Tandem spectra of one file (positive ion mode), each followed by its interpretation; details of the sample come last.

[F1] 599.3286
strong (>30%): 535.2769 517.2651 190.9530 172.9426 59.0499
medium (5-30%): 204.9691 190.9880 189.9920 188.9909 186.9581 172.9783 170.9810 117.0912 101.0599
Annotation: Small ions: 117.0912 C6H13O2+, 101.0599 C5H9O2+. Observed at 35.0 min.

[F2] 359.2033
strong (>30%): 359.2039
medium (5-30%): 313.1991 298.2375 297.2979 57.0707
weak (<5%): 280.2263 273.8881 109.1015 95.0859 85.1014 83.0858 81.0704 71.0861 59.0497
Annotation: Tentative composition C16H32NaO7+. The call may need more than this one scan. Observed at 35.2 min.
Fragment ions: 57.0707 = C4H9+ | 59.0497 = C3H7O+ | 71.0861 = C5H11+ | 81.0704 = C6H9+ | 83.0858 = C6H11+ | 85.1014 = C6H13+ | 95.0859 = C7H11+ | 109.1015 = C8H13+ | 313.1991 = C15H30NaO5+ (loss of CH2O2) | 359.2039 = C16H32NaO7+ (precursor)

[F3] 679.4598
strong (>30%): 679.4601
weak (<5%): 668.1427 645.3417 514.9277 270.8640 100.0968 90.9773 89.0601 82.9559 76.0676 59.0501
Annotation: The ion is C33H68NaO12+. Another ion of the same compound would help confirm this. Observed at 35.1 min.

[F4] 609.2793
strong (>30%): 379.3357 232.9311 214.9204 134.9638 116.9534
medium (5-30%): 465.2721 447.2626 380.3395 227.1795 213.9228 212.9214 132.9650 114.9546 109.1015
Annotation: Small ions: 109.1015 C8H13+. Observed at 34.9 min.

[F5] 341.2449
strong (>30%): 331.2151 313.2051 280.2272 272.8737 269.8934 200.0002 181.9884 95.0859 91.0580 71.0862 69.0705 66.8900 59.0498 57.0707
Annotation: Tentative composition C21H34NaO2+. Another ion of the same compound would help confirm this. Observed at 35.5 min.

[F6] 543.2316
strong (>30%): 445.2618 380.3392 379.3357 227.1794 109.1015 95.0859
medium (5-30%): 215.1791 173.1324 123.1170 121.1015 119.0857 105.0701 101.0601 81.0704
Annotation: Small ions: 123.1170 C9H15+, 121.1015 C9H13+, 119.0857 C9H11+, 109.1015 C8H13+, 105.0701 C8H9+, 101.0601 C5H9O2+, 95.0859 C7H11+, 81.0704 C6H9+. Observed at 35.3 min.

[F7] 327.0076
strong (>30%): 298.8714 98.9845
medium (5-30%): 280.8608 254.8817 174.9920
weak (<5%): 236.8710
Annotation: Tentative composition C9H19Cl3O4P+. Class: Organic phosphoric acids and derivatives. Observed at 35.3 min.
Chance of each structure for C9H18Cl3O4P [M+H]+: 22% Tris(1-chloro-2-propyl)phosphate, CC(CCl)OP(=O)(OC(C)CCl)OC(C)CCl | 78% other

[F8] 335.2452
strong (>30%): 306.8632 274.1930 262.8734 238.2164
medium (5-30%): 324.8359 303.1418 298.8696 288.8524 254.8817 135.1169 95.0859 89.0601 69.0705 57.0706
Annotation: Small ions: 135.1169 C10H15+, 95.0859 C7H11+, 89.0601 C4H9O2+, 69.0705 C5H9+. Often a marker: 89.0601 (polyethylene glycol unit); isomers are possible. Observed at 35.4 min.

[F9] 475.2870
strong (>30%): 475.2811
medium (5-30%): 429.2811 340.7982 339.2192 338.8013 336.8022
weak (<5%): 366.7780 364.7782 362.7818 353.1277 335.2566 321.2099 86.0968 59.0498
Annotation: Small ions: 86.0968 C5H12N+, 59.0498 C3H7O+. Often a marker: 86.0968 (leucine or isoleucine immonium); isomers are possible. Observed at 35.6 min.

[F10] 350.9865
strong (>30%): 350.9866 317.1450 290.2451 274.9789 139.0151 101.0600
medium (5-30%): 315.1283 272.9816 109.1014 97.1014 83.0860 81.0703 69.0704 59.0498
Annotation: Small ions: 109.1014 C8H13+, 101.0600 C5H9O2+, 97.1014 C7H13+, 83.0860 C6H11+, 81.0703 C6H9+, 69.0704 C5H9+, 59.0498 C3H7O+. Observed at 35.4 min.

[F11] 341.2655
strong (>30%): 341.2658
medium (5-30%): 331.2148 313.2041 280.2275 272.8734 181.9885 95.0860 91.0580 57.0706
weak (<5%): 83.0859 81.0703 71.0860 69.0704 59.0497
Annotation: Small ions: 95.0860 C7H11+, 83.0859 C6H11+, 81.0703 C6H9+, 71.0860 C5H11+, 69.0704 C5H9+, 59.0497 C3H7O+. Observed at 34.8 min.

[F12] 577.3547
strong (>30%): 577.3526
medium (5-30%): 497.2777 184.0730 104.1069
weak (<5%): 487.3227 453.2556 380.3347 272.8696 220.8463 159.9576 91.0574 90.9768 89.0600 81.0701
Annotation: Small ions: 104.1069 C5H14NO+, 89.0600 C4H9O2+, 81.0701 C6H9+. Often a marker: 104.1069 (choline); isomers are possible. Observed at 35.7 min.

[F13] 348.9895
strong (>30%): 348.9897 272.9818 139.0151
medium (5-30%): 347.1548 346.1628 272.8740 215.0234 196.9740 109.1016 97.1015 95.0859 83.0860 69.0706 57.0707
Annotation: C9H18Cl3NaO4P+; most likely C9H18Cl3O4P as [M+Na]+. No structure assigned. Observed at 35.5 min.

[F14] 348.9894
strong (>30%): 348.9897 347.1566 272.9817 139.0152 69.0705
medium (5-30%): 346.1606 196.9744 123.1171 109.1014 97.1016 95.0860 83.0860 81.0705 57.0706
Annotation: C9H18Cl3NaO4P+; most likely C9H18Cl3O4P as [M+Na]+. No structure assigned. Observed at 34.8 min.

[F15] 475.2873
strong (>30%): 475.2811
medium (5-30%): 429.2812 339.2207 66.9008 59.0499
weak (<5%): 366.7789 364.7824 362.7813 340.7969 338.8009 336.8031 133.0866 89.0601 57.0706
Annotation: Small ions: 133.0866 C6H13O3+, 89.0601 C4H9O2+. Often a marker: 133.0866 (polyethylene glycol unit), 89.0601 (polyethylene glycol unit); isomers are possible. Observed at 35.0 min.

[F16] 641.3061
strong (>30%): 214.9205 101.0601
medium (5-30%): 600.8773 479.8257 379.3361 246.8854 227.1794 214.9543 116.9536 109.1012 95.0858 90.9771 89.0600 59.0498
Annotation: Small ions: 109.1012 C8H13+, 101.0601 C5H9O2+, 95.0858 C7H11+, 89.0600 C4H9O2+, 59.0498 C3H7O+. Observed at 35.7 min.

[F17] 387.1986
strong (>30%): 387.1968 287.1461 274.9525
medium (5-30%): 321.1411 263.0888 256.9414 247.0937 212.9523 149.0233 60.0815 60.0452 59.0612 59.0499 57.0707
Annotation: Small ions: 149.0233 C8H5O3+. Often a marker: 149.0233 (phthalate); isomers are possible. Observed at 35.5 min.

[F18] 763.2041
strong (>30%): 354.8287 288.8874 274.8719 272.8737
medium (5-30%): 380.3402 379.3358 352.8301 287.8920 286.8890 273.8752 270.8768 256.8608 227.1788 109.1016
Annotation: Small ions: 109.1016 C8H13+. Observed at 34.8 min.

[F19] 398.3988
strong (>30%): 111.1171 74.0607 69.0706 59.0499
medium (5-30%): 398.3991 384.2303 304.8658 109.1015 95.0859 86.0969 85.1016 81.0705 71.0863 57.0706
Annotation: Tentative formulas, best first: C25H52NO2+ 0.56. If right, neutral C25H51NO2, [M+H]+. If C25H52NO2+: main product ions: 111.1171 C8H15+, 109.1015 C8H13+, 95.0859 C7H11+, 86.0969 C5H12N+, 85.1016 C6H13+, 81.0705 C6H9+, 74.0607 C3H8NO+, 71.0863 C5H11+, 69.0706 C5H9+, 59.0499 C3H7O+, 57.0706 C4H9+. Observed at 35.6 min.

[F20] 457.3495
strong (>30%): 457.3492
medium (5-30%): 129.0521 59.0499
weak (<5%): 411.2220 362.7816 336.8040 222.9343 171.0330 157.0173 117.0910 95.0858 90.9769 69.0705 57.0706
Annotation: Small ions: 117.0910 C6H13O2+, 95.0858 C7H11+, 69.0705 C5H9+. Observed at 35.6 min.

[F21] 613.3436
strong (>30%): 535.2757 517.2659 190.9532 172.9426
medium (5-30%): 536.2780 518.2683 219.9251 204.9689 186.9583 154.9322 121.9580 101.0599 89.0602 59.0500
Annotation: Small ions: 101.0599 C5H9O2+, 89.0602 C4H9O2+. Observed at 34.8 min.

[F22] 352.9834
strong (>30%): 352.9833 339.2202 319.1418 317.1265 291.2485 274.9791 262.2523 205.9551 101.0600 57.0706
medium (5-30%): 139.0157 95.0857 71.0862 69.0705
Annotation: Small ions: 101.0600 C5H9O2+, 95.0857 C7H11+, 71.0862 C5H11+, 69.0705 C5H9+, 57.0706 C4H9+. Observed at 35.6 min.

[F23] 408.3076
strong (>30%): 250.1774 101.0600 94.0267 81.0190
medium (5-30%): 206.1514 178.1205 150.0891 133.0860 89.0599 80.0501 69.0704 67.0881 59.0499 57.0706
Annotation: Small ions: 133.0860 C6H13O3+, 101.0600 C5H9O2+, 89.0599 C4H9O2+, 80.0501 C5H6N+, 69.0704 C5H9+, 57.0706 C4H9+. Often a marker: 89.0599 (polyethylene glycol unit); isomers are possible. Observed at 34.9 min.

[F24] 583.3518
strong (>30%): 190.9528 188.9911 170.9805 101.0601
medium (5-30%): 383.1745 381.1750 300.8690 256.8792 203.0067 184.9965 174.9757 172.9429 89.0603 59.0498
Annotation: Small ions: 101.0601 C5H9O2+, 89.0603 C4H9O2+. Observed at 35.6 min.

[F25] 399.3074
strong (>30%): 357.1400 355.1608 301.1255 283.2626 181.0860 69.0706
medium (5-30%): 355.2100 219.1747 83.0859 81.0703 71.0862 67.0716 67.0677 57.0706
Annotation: Tentative composition C21H44NaO5+. Another ion of the same compound would help confirm this. Some main peaks are unassigned, so the spectrum may be mixed. Observed at 35.1 min.

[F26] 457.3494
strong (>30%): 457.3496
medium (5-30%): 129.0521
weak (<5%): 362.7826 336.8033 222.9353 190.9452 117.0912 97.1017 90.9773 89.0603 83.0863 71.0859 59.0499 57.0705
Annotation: Small ions: 117.0912 C6H13O2+, 97.1017 C7H13+, 89.0603 C4H9O2+, 71.0859 C5H11+, 57.0705 C4H9+. Often a marker: 89.0603 (polyethylene glycol unit); isomers are possible. Observed at 35.0 min.

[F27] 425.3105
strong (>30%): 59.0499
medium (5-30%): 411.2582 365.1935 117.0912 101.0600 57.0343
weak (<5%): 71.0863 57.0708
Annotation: Likely PPG (7), CC(O)COC(C)COC(C)COC(C)COC(C)COC(C)COC(C)CO (C21H44O8, [M+H]+). Observed at 35.5 min.
Fragment ions: 57.0343 = C3H5O+ | 57.0708 = C4H9+ | 59.0499 = C3H7O+ | 71.0863 = C5H11+ | 101.0600 = C5H9O2+ | 117.0912 = C6H13O2+
Chance of each structure for C21H44O8 [M+H]+: 71% PPG (7), CC(O)COC(C)COC(C)COC(C)COC(C)COC(C)COC(C)CO | 29% other

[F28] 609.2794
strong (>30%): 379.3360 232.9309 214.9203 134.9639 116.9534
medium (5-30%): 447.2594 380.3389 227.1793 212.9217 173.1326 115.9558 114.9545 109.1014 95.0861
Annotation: Small ions: 173.1326 C13H17+, 109.1014 C8H13+, 95.0861 C7H11+. Observed at 35.7 min.

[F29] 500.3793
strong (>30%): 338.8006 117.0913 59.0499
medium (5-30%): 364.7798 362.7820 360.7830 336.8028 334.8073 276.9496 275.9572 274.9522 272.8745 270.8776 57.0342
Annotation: [M+NH4]+ of C24H50O9: PPG (8), CC(O)COC(C)COC(C)COC(C)COC(C)COC(C)COC(C)COC(C)CO, or an isomer much like it. Some main peaks are unassigned, so the spectrum may be mixed. Observed at 35.5 min.

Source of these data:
Source: Bathymodiolus brooksi
Mass spectrometer: Q Exactive
Preparation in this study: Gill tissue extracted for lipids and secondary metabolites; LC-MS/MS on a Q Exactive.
Material: gill tissue
Title: Bathymodiolus comp
